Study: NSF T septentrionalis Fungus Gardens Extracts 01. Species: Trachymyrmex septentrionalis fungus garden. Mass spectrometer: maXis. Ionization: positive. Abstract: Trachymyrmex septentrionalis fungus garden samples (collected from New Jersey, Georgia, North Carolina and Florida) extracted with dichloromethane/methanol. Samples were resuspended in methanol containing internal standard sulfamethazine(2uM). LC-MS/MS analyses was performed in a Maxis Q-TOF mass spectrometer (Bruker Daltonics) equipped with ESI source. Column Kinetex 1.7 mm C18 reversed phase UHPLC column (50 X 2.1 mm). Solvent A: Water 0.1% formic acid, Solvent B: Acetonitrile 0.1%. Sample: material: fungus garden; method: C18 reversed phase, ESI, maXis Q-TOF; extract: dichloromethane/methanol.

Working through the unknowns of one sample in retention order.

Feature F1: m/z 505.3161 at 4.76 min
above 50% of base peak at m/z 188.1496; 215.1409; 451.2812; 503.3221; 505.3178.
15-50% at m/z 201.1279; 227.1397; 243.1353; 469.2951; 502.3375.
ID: Precursor loses 2 H2O to 469.2951. The ion is C29H45O7+. A better scan would help confirm this.

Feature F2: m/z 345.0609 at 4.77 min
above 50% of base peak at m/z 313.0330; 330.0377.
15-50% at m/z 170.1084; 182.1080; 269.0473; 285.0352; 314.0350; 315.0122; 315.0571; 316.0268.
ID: Ion formula probably C17H13O8+.

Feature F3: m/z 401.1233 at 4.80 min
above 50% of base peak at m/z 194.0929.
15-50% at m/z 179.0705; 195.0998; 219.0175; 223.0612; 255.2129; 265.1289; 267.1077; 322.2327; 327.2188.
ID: Ion formula probably C21H21O8+. Much of the strong signal is not assigned to this ion.

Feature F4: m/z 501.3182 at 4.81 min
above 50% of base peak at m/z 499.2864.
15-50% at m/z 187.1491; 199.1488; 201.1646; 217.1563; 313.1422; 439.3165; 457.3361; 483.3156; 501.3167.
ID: The ion is C30H45O6+. A better scan would help confirm this.

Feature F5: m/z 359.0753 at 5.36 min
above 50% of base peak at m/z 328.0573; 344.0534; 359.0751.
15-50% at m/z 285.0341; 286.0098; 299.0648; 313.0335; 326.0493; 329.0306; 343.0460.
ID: Precursor loses C2H6O to 313.0335. Ion formula probably C18H15O8+. Confidence 0.81.

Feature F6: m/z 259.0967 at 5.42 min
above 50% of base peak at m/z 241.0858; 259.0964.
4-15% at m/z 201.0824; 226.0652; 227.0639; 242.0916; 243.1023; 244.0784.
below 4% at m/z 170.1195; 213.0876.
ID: Precursor loses H2O to 241.0858. Candidate ion formulas, none certain: C15H15O4+ (36% of fragment height). The first would be C15H14O4 as [M+H]+. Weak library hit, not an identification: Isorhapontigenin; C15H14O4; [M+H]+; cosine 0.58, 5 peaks.

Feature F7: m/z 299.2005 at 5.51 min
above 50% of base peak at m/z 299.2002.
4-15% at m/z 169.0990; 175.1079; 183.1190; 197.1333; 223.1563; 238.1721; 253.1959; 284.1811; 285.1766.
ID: Precursor loses CH2O2 to 253.1959. Ion formula probably C20H27O2+.

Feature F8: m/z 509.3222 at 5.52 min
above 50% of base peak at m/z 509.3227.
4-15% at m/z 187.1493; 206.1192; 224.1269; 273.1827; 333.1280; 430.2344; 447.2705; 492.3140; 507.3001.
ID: The ion is C30H46NaO5+. Another ion of the same compound would help confirm this.

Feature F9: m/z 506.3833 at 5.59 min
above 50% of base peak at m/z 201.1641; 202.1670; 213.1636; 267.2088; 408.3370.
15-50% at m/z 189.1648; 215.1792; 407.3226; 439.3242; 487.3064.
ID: Fragment formulas: 215.1792 C16H23+, 213.1636 C16H21+, 201.1641 C15H21+. Ion formula probably C30H52NO5+.

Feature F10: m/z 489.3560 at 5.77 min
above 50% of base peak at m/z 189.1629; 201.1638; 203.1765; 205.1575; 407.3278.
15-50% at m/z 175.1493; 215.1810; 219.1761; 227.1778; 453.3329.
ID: C30H49O5+; most likely C30H48O5 as [M+H]+. No structure assigned.

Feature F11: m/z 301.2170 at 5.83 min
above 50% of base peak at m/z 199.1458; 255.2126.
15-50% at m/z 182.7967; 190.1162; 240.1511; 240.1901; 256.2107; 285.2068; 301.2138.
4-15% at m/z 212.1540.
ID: Precursor loses CH2O2 to 255.2126. The ion is C20H29O2+. A better scan would help confirm this. Much of the strong signal is not assigned to this ion.

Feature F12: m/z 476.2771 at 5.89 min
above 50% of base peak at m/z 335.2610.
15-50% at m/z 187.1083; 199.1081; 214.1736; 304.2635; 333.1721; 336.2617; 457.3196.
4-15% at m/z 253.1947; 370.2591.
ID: The ion is C23H43NO7P+. A better scan would help confirm this.

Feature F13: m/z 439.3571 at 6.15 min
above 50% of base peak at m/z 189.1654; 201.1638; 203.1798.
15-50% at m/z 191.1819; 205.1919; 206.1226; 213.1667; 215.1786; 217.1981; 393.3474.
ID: The ion is C30H47O2+. Much of the strong signal is not assigned to this ion.

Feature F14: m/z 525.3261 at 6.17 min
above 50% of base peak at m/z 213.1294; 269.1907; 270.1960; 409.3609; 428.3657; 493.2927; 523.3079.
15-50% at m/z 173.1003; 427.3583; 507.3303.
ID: Ion formula probably C29H49O6S+. A better scan would help confirm this.

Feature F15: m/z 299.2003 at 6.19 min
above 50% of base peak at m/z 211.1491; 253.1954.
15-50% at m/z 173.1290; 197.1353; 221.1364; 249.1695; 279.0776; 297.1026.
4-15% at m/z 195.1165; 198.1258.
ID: Precursor loses CH2O2 to 253.1954. C20H27O2+; most likely C20H26O2 as [M+H]+. No structure assigned. Much of the strong signal is not assigned to this ion.

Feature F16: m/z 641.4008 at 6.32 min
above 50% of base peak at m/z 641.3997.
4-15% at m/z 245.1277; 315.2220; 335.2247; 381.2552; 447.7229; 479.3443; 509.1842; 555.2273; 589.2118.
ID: Ion formula probably C36H58NaO8+. A better scan would help confirm this.

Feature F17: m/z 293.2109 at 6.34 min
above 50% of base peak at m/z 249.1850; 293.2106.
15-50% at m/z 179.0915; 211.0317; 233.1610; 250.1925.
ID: Ion formula probably C18H29O3+. Confidence 0.85.

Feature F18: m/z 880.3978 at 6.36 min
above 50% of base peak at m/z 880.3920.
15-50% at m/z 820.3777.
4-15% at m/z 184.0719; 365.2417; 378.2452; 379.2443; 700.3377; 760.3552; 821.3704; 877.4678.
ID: Precursor loses C2H4O2 to 820.3777, C6H12O6 to 700.3377.

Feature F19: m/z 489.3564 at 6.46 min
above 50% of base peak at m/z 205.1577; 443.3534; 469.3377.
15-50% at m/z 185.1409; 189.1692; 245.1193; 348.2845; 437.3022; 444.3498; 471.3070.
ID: The ion is C30H49O5+. Much of the strong signal is not assigned to this ion.

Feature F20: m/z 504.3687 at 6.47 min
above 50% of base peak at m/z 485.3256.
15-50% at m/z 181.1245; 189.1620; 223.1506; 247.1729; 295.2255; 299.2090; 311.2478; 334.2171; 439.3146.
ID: Ion formula probably C30H50NO5+. Much of the strong signal is not assigned to this ion.

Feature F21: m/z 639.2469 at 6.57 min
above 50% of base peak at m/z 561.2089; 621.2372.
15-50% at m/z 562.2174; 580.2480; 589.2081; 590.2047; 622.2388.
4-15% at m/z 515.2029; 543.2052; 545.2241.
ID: Precursor loses H2O to 621.2372. Ion formula probably C35H35N4O8+. A better scan would help confirm this.

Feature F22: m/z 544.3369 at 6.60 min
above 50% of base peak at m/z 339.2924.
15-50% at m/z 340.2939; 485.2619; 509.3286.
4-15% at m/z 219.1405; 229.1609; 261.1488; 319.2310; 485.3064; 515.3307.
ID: Precursor loses C3H9N to 485.2619. C26H52NNaO7P+; most likely C26H52NO7P as [M+Na]+. No structure assigned. A better scan would help confirm this. Confidence 0.72.

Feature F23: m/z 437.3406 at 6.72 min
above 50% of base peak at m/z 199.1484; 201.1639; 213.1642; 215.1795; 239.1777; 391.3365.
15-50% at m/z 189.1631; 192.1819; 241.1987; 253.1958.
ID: Precursor loses CH2O2 to 391.3365. Fragment formulas: 391.3365 C29H43+, 215.1795 C16H23+, 213.1642 C16H21+, 201.1639 C15H21+, 199.1484 C15H19+, 189.1631 C14H21+. The ion is C30H45O2+. Possibly formed in the source.

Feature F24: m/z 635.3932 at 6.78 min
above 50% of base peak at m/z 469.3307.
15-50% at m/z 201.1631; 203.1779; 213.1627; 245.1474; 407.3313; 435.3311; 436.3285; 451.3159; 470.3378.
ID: C39H55O7+; most likely C39H54O7 as [M+H]+. No structure assigned.

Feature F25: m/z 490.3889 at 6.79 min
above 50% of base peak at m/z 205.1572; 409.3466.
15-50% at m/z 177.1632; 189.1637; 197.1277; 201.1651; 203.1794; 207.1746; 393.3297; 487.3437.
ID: Ion formula probably C30H52NO4+.

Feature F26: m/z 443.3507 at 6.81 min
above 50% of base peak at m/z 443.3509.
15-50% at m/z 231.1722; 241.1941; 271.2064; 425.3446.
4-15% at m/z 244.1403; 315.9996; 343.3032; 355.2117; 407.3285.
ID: Precursor loses 2 H2O to 407.3285. The ion is C29H47O3+.

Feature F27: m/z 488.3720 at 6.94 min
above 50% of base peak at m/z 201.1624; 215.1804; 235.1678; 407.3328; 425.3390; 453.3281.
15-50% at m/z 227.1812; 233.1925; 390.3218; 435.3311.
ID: The ion is C30H50NO4+.

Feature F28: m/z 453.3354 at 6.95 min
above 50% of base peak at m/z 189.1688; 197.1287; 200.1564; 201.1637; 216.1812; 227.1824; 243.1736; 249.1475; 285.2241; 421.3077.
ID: The ion is C30H45O3+.

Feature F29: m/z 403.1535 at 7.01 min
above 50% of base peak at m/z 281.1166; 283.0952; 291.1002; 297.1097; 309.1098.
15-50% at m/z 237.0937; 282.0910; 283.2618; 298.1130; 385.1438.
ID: Precursor loses H2O to 385.1438. Fragment formulas: 385.1438 C25H21O4+, 291.1002 C19H15O3+, 283.0952 C17H15O4+, 281.1166 C18H17O3+. The ion is C25H23O5+.

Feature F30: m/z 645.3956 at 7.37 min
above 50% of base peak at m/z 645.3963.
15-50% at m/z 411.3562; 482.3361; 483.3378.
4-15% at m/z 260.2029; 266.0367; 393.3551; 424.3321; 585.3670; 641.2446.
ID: Ion formula probably C35H58NaO9+. A better scan would help confirm this.

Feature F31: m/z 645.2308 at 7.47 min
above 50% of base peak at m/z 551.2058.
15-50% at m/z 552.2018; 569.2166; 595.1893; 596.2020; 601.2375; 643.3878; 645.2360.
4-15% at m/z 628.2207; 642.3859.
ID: Ion formula probably C35H34N4NaO7+. Another ion of the same compound would help confirm this. Confidence 0.80.

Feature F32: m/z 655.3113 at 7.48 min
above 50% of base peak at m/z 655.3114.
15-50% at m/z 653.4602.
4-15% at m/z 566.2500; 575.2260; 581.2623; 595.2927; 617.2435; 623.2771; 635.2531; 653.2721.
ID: Ion formula probably C37H43N4O7+. A better scan would help confirm this.

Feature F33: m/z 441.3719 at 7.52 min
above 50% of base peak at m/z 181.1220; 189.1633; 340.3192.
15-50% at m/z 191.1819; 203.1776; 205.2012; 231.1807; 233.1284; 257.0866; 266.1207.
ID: Peaks explained: 189.1633 C14H21+, 181.1220 C11H17O2+. The ion is C30H49O2+. Much of the strong signal is not assigned to this ion.

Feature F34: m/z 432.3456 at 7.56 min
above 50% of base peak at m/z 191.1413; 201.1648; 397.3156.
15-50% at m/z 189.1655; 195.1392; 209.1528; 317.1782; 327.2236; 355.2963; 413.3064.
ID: Ion formula probably C27H46NO3+. A better scan would help confirm this. Much of the strong signal is not assigned to this ion.
